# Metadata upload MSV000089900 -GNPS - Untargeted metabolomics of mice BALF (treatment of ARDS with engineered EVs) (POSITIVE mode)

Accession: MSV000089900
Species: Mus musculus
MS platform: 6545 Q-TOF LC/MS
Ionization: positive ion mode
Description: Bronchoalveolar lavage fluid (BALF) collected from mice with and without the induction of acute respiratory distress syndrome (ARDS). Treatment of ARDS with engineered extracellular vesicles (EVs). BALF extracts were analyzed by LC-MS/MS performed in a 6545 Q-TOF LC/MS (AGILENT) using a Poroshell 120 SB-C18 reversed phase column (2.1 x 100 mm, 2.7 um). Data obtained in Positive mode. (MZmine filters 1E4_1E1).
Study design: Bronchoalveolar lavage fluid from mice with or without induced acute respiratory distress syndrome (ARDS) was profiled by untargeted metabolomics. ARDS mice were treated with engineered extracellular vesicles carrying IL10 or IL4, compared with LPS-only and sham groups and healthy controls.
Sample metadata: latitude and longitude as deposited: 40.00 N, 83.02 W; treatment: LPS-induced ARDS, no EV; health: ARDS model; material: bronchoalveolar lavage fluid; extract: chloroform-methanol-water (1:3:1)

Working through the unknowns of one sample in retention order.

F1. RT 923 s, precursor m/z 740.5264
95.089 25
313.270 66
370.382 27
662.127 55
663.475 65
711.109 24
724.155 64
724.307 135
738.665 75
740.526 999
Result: Tentative composition C41H75NO8P+.

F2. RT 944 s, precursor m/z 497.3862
57.070 999 C4H9+
89.060 29
91.056 29
99.117 123 C7H15+
127.112 35
185.082 22
292.123 20
497.385 181 C29H53O6+ (precursor)
Result: [M+H-H2O]+ of C29H54O7; a weak lead is CCCCC(CC)C(=O)OCC(CO)(COC(=O)C(CC)CCCC)COC(=O)C(CC)CCCC or something close to it.
Candidates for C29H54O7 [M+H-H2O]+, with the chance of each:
- CCCCC(CC)C(=O)OCC(CO)(COC(=O)C(CC)CCCC)COC(=O)C(CC)CCCC 0.30
- CCCC(CCC)C(=O)OCC(CO)(COC(=O)C(CCC)CCC)COC(=O)C(CCC)CCC (in silico) 0.05
- none of these 0.65

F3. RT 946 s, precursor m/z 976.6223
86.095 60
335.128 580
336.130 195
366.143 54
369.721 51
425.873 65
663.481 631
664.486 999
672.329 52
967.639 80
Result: [M+NH4]+ of C53H83NO14; a weak lead is 001, RAD, COC1CC2CCC(C)C(O)(O2)C(=O)C(=O)N2CCCCC2C(=O)OC(C(C)CC2CCC(OCCO)C(OC)C2)CC(=O)C(C)C=C(C)C(O)C(OC)C(=O)C(C)CC(C)C=CC=CC=C1C or something close to it. The selected precursor is its M+1 isotope peak.
